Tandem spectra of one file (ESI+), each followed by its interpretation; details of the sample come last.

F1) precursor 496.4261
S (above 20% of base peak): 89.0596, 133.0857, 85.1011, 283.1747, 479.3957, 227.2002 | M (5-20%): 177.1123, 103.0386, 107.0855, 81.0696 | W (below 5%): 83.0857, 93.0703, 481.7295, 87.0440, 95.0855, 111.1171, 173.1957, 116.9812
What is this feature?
Fragments with one fitting formula: 133.0857 C6H13O3+, 107.0855 C8H11+, 103.0386 C4H7O3+, 89.0596 C4H9O2+, 85.1011 C6H13+, 81.0696 C6H9+. Possible markers: 133.0857 (polyethylene glycol unit), 89.0596 (polyethylene glycol unit). Formula: undetermined. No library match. It comes off at 409 s.

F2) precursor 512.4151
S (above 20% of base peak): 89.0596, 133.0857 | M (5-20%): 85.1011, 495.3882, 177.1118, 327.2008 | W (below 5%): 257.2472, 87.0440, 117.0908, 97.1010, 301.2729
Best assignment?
Likely Dodecylheptaglycol, CCCCCCCCCCCCOCCOCCOCCOCCOCCOCCOCCO or a close isomer (C26H54O8, [M+NH4]+). It comes off at 393 s.
Assigned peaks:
495.3882 = C26H55O8+ loss of NH3
327.2008 = C14H31O8+
257.2472 = C16H33O2+
177.1118 = C8H17O4+
133.0857 = C6H13O3+
117.0908 = C6H13O2+
89.0596 = C4H9O2+
87.0440 = C4H7O2+
85.1011 = C6H13+
Possible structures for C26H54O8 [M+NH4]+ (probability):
0.70 Dodecylheptaglycol, CCCCCCCCCCCCOCCOCCOCCOCCOCCOCCOCCO
0.30 not listed

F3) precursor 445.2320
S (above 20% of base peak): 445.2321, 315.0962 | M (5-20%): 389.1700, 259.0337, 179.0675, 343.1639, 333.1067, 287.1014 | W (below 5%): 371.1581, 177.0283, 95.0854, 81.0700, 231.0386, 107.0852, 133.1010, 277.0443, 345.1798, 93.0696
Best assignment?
Tentatively dibutyl 2-dibutoxyphosphorylbutanedioate, CCCCOC(=O)CC(C(=O)OCCCC)P(=O)(OCCCC)OCCCC (C20H39O7P, [M+Na]+). Class: Organic phosphonic acids and derivatives. It comes off at 404 s.
Assigned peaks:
445.2321 = C20H39NaO7P+ (precursor)
389.1700 = C16H31NaO7P+ loss of C4H8
371.1581 = C16H29NaO6P+ loss of C4H10O
345.1798 = C15H31NaO5P+
343.1639 = C15H29NaO5P+
333.1067 = C12H23NaO7P+
315.0962 = C12H21NaO6P+
287.1014 = C11H21NaO5P+
277.0443 = C8H15NaO7P+
259.0337 = C8H13NaO6P+
231.0386 = C7H13NaO5P+
179.0675 = C8H12NaO3+
177.0283 = C4H11NaO4P+
133.1010 = C10H13+
107.0852 = C8H11+
95.0854 = C7H11+
93.0696 = C7H9+
81.0700 = C6H9+
Possible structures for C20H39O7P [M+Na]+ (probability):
0.53 dibutyl 2-dibutoxyphosphorylbutanedioate, CCCCOC(=O)CC(C(=O)OCCCC)P(=O)(OCCCC)OCCCC
0.06 CC(C)COC(=O)CC(C(=O)OCC(C)C)P(=O)(OCC(C)C)OCC(C)C (in silico)
0.41 not listed

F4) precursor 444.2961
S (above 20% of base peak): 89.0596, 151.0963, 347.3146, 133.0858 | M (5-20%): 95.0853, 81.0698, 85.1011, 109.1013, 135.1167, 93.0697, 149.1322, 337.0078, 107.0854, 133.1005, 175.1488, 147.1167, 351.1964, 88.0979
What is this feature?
Fragments with one fitting formula: 151.0963 C6H15O4+, 149.1322 C11H17+, 147.1167 C11H15+, 135.1167 C10H15+, 133.1005 C10H13+, 133.0858 C6H13O3+, 109.1013 C8H13+, 107.0854 C8H11+, 95.0853 C7H11+, 93.0697 C7H9+, 89.0596 C4H9O2+, 85.1011 C6H13+, 81.0698 C6H9+. Possible markers: 133.0858 (polyethylene glycol unit), 89.0596 (polyethylene glycol unit). Formula: undetermined. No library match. It comes off at 408 s.

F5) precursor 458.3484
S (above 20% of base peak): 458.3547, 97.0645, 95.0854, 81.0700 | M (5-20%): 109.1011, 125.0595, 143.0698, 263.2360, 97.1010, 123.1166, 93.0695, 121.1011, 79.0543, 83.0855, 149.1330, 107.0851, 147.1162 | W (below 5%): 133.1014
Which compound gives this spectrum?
Fragments with one fitting formula: 147.1162 C11H15+, 143.0698 C7H11O3+, 133.1014 C10H13+, 125.0595 C7H9O2+, 123.1166 C9H15+, 121.1011 C9H13+, 109.1011 C8H13+, 107.0851 C8H11+, 97.1010 C7H13+, 97.0645 C6H9O+, 95.0854 C7H11+, 93.0695 C7H9+, 83.0855 C6H11+, 81.0700 C6H9+, 79.0543 C6H7+. Tentative formulas, best first: C25H48NO6+ (93% of fragment height). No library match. It comes off at 416 s.

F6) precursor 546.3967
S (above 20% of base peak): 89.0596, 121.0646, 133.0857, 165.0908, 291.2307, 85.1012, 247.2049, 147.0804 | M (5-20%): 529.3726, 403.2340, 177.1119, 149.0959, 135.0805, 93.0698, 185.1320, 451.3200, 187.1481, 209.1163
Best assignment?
Tentatively CCCCCCCCCc1ccc(OCCOCCOCCOCCOCCOCCOCCO)cc1 or a related isomer (C29H52O8, [M+NH4]+). It comes off at 389 s.
Assigned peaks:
529.3726 = C29H53O8+ loss of NH3
291.2307 = C19H31O2+
247.2049 = C17H27O+
209.1163 = C12H17O3+
187.1481 = C14H19+
185.1320 = C14H17+
165.0908 = C10H13O2+
149.0959 = C10H13O+
147.0804 = C10H11O+
135.0805 = C9H11O+
121.0646 = C8H9O+
93.0698 = C7H9+
85.1012 = C6H13+
Possible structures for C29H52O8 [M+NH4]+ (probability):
0.23 CCCCCCCCCc1ccc(OCCOCCOCCOCCOCCOCCOCCO)cc1
0.11 CCCCCCC(C)(C)c1ccc(OCCOCCOCCOCCOCCOCCOCCO)cc1
0.05 CCCCCCCCCc1ccccc1OCCOCCOCCOCCOCCOCCOCCO
0.04 CCC(C)CCC(CC)c1ccc(OCCOCCOCCOCCOCCOCCOCCO)cc1
0.57 not listed

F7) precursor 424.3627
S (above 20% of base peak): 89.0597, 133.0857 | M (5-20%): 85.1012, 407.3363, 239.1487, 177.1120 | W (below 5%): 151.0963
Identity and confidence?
Likely Laureth-5, CCCCCCCCCCCCOCCOCCOCCOCCOCCO or a close isomer (C22H46O6, [M+NH4]+). It comes off at 395 s.
Assigned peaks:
407.3363 = C22H47O6+ loss of NH3
239.1487 = C10H23O6+
85.1012 = C6H13+
Possible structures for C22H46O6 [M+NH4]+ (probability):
0.82 Laureth-5, CCCCCCCCCCCCOCCOCCOCCOCCOCCO
0.18 not listed

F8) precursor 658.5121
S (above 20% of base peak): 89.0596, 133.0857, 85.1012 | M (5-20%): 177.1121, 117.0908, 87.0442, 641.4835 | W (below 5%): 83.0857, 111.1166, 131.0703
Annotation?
Tentatively C13-Alcohol-10-ethoxylate, CCCCCCCCCCCCCOCCOCCOCCOCCOCCOCCOCCOCCOCCOCCO or a related isomer (C33H68O11, [M+NH4]+). Class: Organooxygen compounds. It comes off at 394 s.
Assigned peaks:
641.4835 = C33H69O11+ loss of NH3
177.1121 = C8H17O4+
133.0857 = C6H13O3+
117.0908 = C6H13O2+
89.0596 = C4H9O2+
87.0442 = C4H7O2+
85.1012 = C6H13+
Possible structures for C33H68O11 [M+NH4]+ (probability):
0.41 C13-Alcohol-10-ethoxylate, CCCCCCCCCCCCCOCCOCCOCCOCCOCCOCCOCCOCCOCCOCCO
0.05 CC(C)CCCCCCCCCCOCCOCCOCCOCCOCCOCCOCCOCCOCCOCCO
0.54 not listed

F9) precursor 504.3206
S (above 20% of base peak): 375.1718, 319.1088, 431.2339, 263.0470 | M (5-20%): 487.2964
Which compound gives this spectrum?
Tentatively CC(C)(C)c1cc2c(c(C(C)(C)C)c1)OP(=O)(O)Oc1c(cc(C(C)(C)C)cc1C(C)(C)C)C2 (C29H43O4P, [M+NH4]+). It comes off at 415 s.
Assigned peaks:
487.2964 = C29H44O4P+ loss of NH3
431.2339 = C25H36O4P+ loss of C4H11N
375.1718 = C21H28O4P+
319.1088 = C17H20O4P+
263.0470 = C13H12O4P+
Possible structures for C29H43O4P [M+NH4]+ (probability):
0.63 CC(C)(C)c1cc2c(c(C(C)(C)C)c1)OP(=O)(O)Oc1c(cc(C(C)(C)C)cc1C(C)(C)C)C2
0.37 not listed

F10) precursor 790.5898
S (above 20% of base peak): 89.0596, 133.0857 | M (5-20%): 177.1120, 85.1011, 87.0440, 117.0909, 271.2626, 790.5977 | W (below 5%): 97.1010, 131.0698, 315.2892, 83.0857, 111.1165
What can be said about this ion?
Ion C39H84NO14+, likely [M+NH4]+ of C39H80O14; structure open. It comes off at 408 s.
Assigned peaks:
271.2626 = C17H35O2+
177.1120 = C8H17O4+
133.0857 = C6H13O3+
131.0698 = C6H11O3+
117.0909 = C6H13O2+
97.1010 = C7H13+
89.0596 = C4H9O2+
87.0440 = C4H7O2+
85.1011 = C6H13+
Possible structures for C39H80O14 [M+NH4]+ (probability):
0.45 CCCCCCCCCCCCCOCCOCCOCCOCCOCCOCCOCCOCCOCCOCCOCCOCCOCCO
0.05 CC(C)CCCCCCCCCCOCCOCCOCCOCCOCCOCCOCCOCCOCCOCCOCCOCCOCCO
0.50 not listed

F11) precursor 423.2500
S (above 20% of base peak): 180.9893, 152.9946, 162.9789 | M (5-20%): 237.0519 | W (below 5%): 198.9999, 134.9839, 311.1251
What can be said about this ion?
Tentatively dibutyl 2-dibutoxyphosphorylbutanedioate, CCCCOC(=O)CC(C(=O)OCCCC)P(=O)(OCCCC)OCCCC (C20H39O7P, [M+H]+). It comes off at 404 s.
Assigned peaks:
237.0519 = C8H14O6P+
198.9999 = C4H8O7P+
180.9893 = C4H6O6P+
162.9789 = C4H4O5P+
152.9946 = C3H6O5P+
Possible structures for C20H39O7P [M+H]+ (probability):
0.63 dibutyl 2-dibutoxyphosphorylbutanedioate, CCCCOC(=O)CC(C(=O)OCCCC)P(=O)(OCCCC)OCCCC
0.37 not listed

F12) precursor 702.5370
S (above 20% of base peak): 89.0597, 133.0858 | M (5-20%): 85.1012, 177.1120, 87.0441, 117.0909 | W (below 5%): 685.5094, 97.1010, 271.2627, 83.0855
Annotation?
Ion C35H76NO12+, likely [M+NH4]+ of C35H72O12; structure open. Class: Organooxygen compounds. It comes off at 410 s.
Assigned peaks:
685.5094 = C35H73O12+ loss of NH3
177.1120 = C8H17O4+
133.0858 = C6H13O3+
117.0909 = C6H13O2+
89.0597 = C4H9O2+
87.0441 = C4H7O2+
85.1012 = C6H13+
Possible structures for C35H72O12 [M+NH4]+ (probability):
0.47 CCCCCCCCCCCCCOCCOCCOCCOCCOCCOCCOCCOCCOCCOCCOCCO
0.04 CC(C)CCCCCCCCCCOCCOCCOCCOCCOCCOCCOCCOCCOCCOCCOCCO
0.49 not listed

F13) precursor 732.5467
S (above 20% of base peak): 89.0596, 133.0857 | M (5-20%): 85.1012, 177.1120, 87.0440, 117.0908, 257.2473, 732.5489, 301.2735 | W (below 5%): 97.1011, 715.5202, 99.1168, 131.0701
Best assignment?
Tentatively CCCCCCCCCCCCOCCOCCOCCOCCOCCOCCOCCOCCOCCOCCOCCOCCO or a related isomer (C36H74O13, [M+NH4]+). It comes off at 390 s.
Assigned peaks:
732.5489 = C36H78NO13+ (precursor)
715.5202 = C36H75O13+ loss of NH3
301.2735 = C18H37O3+
257.2473 = C16H33O2+
177.1120 = C8H17O4+
133.0857 = C6H13O3+
117.0908 = C6H13O2+
97.1011 = C7H13+
89.0596 = C4H9O2+
87.0440 = C4H7O2+
85.1012 = C6H13+
Possible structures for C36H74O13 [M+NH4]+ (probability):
0.55 CCCCCCCCCCCCOCCOCCOCCOCCOCCOCCOCCOCCOCCOCCOCCOCCO
0.45 not listed

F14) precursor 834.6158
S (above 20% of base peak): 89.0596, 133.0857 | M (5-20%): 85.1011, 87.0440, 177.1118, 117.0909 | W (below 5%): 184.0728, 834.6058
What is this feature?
Tentatively CCCCCCCCCCCCCOCCOCCOCCOCCOCCOCCOCCOCCOCCOCCOCCOCCOCCOCCO or a related isomer (C41H84O15, [M+NH4]+). It comes off at 406 s.
Assigned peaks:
834.6058 = C41H88NO15+ (precursor)
177.1118 = C8H17O4+
133.0857 = C6H13O3+
117.0909 = C6H13O2+
89.0596 = C4H9O2+
87.0440 = C4H7O2+
85.1011 = C6H13+
Possible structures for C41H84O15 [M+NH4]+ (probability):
0.37 CCCCCCCCCCCCCOCCOCCOCCOCCOCCOCCOCCOCCOCCOCCOCCOCCOCCOCCO
0.05 CC(C)CCCCCCCCCCOCCOCCOCCOCCOCCOCCOCCOCCOCCOCCOCCOCCOCCOCCO
0.58 not listed

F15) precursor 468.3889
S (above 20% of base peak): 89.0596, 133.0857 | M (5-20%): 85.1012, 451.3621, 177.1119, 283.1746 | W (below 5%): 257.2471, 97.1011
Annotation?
Ion C24H54NO7+, likely [M+NH4]+ of C24H50O7; structure open. It comes off at 394 s.
Assigned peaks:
451.3621 = C24H51O7+ loss of NH3
283.1746 = C12H27O7+
257.2471 = C16H33O2+
85.1012 = C6H13+
Possible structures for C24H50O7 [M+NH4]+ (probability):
0.38 Hexaethylene glycol monododecyl ether, CCCCCCCCCCCCOCCOCCOCCOCCOCCOCCO
0.05 CCCCCCCCCCC(C)OCCOCCOCCOCCOCCOCCO (in silico)
0.57 not listed

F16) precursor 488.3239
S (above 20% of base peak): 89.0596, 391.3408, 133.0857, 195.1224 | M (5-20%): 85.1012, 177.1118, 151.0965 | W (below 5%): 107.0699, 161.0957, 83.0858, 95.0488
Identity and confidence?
Likely CCCCCCCCCCCCCCOCCOCCOCCOCCOS(=O)(=O)O or a close isomer (C22H46O8S, [M+NH4]+). Class: Organic sulfuric acids and derivatives. It comes off at 412 s.
Assigned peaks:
391.3408 = C22H47O5+ loss of H3NO3S
195.1224 = C8H19O5+
177.1118 = C8H17O4+
161.0957 = C11H13O+
151.0965 = C6H15O4+
133.0857 = C6H13O3+
107.0699 = C4H11O3+
89.0596 = C4H9O2+
85.1012 = C6H13+
83.0858 = C6H11+
Possible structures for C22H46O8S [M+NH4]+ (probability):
0.74 CCCCCCCCCCCCCCOCCOCCOCCOCCOS(=O)(=O)O
0.26 not listed

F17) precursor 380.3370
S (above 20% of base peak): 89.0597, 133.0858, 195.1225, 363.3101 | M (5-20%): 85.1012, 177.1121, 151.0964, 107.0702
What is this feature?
Likely 3,6,9,12-Tetraoxatetracosan-1-ol, CCCCCCCCCCCCOCCOCCOCCOCCO or a close isomer (C20H42O5, [M+NH4]+). Class: Organooxygen compounds. It comes off at 396 s.
Assigned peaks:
363.3101 = C20H43O5+ loss of NH3
195.1225 = C8H19O5+
151.0964 = C6H15O4+
107.0702 = C4H11O3+
85.1012 = C6H13+
Possible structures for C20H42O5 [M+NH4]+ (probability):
0.83 3,6,9,12-Tetraoxatetracosan-1-ol, CCCCCCCCCCCCOCCOCCOCCOCCO
0.06 2-[2-[2-[2-(3-methylundecoxy)ethoxy]ethoxy]ethoxy]ethanol, CCCCCCCCC(C)CCOCCOCCOCCOCCO
0.11 not listed

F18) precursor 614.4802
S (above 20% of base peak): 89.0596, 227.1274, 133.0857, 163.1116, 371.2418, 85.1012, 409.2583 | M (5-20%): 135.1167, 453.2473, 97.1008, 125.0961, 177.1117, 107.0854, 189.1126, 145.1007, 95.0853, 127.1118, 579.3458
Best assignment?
Ion C31H68NO10+, likely [M+NH4]+ of C31H64O10; structure open. A better scan would help confirm this. It comes off at 401 s.
Assigned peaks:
227.1274 = C12H19O4+
189.1126 = C9H17O4+
177.1117 = C8H17O4+
163.1116 = C11H15O+
145.1007 = C11H13+
135.1167 = C10H15+
133.0857 = C6H13O3+
127.1118 = C8H15O+
125.0961 = C8H13O+
107.0854 = C8H11+
97.1008 = C7H13+
95.0853 = C7H11+
89.0596 = C4H9O2+
85.1012 = C6H13+
Possible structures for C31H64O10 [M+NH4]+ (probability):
0.30 CCCCCCCCCCCCCOCCOCCOCCOCCOCCOCCOCCOCCOCCO
0.12 CC(C)CCCCCCCCCCOCCOCCOCCOCCOCCOCCOCCOCCOCCO
0.58 not listed

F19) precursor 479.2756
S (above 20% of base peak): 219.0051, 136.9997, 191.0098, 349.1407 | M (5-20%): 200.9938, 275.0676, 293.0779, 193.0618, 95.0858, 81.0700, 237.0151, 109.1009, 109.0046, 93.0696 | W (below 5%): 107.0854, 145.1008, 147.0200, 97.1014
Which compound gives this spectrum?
Tentative formulas, best first: C23H44O8P+ (92% of fragment height). If right, neutral C23H43O8P, [M+H]+. Assuming C23H44O8P+: main product ions: 349.1407 C15H26O7P+, 293.0779 C11H18O7P+, 237.0151 C7H10O7P+, 219.0051 C7H8O6P+, 200.9938 C7H6O5P+, 193.0618 C7H14O4P+, 191.0098 C6H8O5P+, 145.1008 C11H13+, 136.9997 C3H6O4P+, 109.1009 C8H13+, 109.0046 C2H6O3P+, 107.0854 C8H11+, 95.0858 C7H11+, 93.0696 C7H9+, 81.0700 C6H9+. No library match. It comes off at 401 s.

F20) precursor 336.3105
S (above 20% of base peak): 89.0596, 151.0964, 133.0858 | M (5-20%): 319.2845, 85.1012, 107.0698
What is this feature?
Likely Triethylene Glycol Monododecyl Ether, CCCCCCCCCCCCOCCOCCOCCO or a close isomer (C18H38O4, [M+NH4]+). It comes off at 399 s.
Assigned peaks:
319.2845 = C18H39O4+ loss of NH3
151.0964 = C6H15O4+
107.0698 = C4H11O3+
85.1012 = C6H13+
Possible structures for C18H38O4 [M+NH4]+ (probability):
0.72 Triethylene Glycol Monododecyl Ether, CCCCCCCCCCCCOCCOCCOCCO
0.06 2-[2-[2-(10-methylundecoxy)ethoxy]ethoxy]ethanol, CC(C)CCCCCCCCCOCCOCCOCCO
0.05 2-[2-[2-(3-methylundecoxy)ethoxy]ethoxy]ethanol, CCCCCCCCC(C)CCOCCOCCOCCO
0.04 2-[2-[2-(9-methylundecoxy)ethoxy]ethoxy]ethanol, CCC(C)CCCCCCCCOCCOCCOCCO
0.03 2-[2-[2-(5-methylundecoxy)ethoxy]ethoxy]ethanol, CCCCCCC(C)CCCCOCCOCCOCCO
0.10 not listed

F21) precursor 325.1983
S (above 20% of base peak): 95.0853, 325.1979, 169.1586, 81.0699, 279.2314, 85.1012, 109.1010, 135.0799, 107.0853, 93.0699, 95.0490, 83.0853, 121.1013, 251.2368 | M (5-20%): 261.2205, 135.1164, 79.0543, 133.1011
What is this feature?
Ion C16H30NaO5+, likely [M+Na]+ of C16H30O5; structure open. Another ion of the same compound would help confirm this. It comes off at 404 s.
Assigned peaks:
325.1979 = C16H30NaO5+ (precursor)
169.1586 = C11H21O+
135.1164 = C10H15+
135.0799 = C9H11O+
133.1011 = C10H13+
121.1013 = C9H13+
109.1010 = C8H13+
107.0853 = C8H11+
95.0853 = C7H11+
95.0490 = C6H7O+
93.0699 = C7H9+
85.1012 = C6H13+
83.0853 = C6H11+
81.0699 = C6H9+
79.0543 = C6H7+

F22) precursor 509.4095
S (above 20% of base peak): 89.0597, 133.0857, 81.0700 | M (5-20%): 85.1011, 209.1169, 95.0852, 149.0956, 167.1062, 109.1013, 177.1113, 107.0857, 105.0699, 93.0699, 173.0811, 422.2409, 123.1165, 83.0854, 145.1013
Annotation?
Fragments with one fitting formula: 149.0956 C10H13O+, 145.1013 C11H13+, 133.0857 C6H13O3+, 123.1165 C9H15+, 109.1013 C8H13+, 107.0857 C8H11+, 105.0699 C8H9+, 95.0852 C7H11+, 93.0699 C7H9+, 89.0597 C4H9O2+, 85.1011 C6H13+, 83.0854 C6H11+, 81.0700 C6H9+. Possible markers: 133.0857 (polyethylene glycol unit), 89.0597 (polyethylene glycol unit). Formula: undetermined. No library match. It comes off at 416 s.

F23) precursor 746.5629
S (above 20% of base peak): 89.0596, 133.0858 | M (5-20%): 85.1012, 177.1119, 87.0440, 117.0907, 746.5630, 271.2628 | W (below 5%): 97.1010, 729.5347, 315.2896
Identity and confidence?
Tentatively CCCCCCCCCCCCCOCCOCCOCCOCCOCCOCCOCCOCCOCCOCCOCCOCCO or a related isomer (C37H76O13, [M+NH4]+). It comes off at 409 s.
Assigned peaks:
746.5630 = C37H80NO13+ (precursor)
729.5347 = C37H77O13+ loss of NH3
271.2628 = C17H35O2+
177.1119 = C8H17O4+
133.0858 = C6H13O3+
117.0907 = C6H13O2+
97.1010 = C7H13+
89.0596 = C4H9O2+
87.0440 = C4H7O2+
85.1012 = C6H13+
Possible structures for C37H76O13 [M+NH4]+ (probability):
0.37 CCCCCCCCCCCCCOCCOCCOCCOCCOCCOCCOCCOCCOCCOCCOCCOCCO
0.04 CC(C)CCCCCCCCCCOCCOCCOCCOCCOCCOCCOCCOCCOCCOCCOCCOCCO
0.59 not listed

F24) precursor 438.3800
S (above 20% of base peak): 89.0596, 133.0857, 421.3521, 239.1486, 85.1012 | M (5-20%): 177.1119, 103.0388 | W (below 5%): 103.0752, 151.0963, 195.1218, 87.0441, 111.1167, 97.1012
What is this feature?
Tentative composition C23H52NO6+. A better scan would help confirm this. It comes off at 397 s.
Assigned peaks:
421.3521 = C23H49O6+ loss of NH3
239.1486 = C10H23O6+
151.0963 = C6H15O4+
103.0752 = C5H11O2+
103.0388 = C4H7O3+
85.1012 = C6H13+
Possible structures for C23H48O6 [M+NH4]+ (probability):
0.16 2-[2-[2-[2-(2-tridecoxyethoxy)ethoxy]ethoxy]ethoxy]ethanol, CCCCCCCCCCCCCOCCOCCOCCOCCOCCO
0.84 not listed

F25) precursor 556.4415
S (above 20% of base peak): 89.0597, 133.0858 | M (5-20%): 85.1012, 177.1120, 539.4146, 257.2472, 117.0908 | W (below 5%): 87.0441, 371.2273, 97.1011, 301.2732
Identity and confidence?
Tentatively Octaethylene glycol monododecyl ether, CCCCCCCCCCCCOCCOCCOCCOCCOCCOCCOCCOCCO or a related isomer (C28H58O9, [M+NH4]+). It comes off at 393 s.
Assigned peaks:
539.4146 = C28H59O9+ loss of NH3
257.2472 = C16H33O2+
177.1120 = C8H17O4+
133.0858 = C6H13O3+
117.0908 = C6H13O2+
89.0597 = C4H9O2+
87.0441 = C4H7O2+
85.1012 = C6H13+
Possible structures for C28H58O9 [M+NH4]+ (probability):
0.58 Octaethylene glycol monododecyl ether, CCCCCCCCCCCCOCCOCCOCCOCCOCCOCCOCCOCCO
0.42 not listed

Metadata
Organism listed for the study: Homo sapiens
Acquired on: Q Exactive
Run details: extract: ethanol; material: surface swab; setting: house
Study: Homechem LCMS data
Tags: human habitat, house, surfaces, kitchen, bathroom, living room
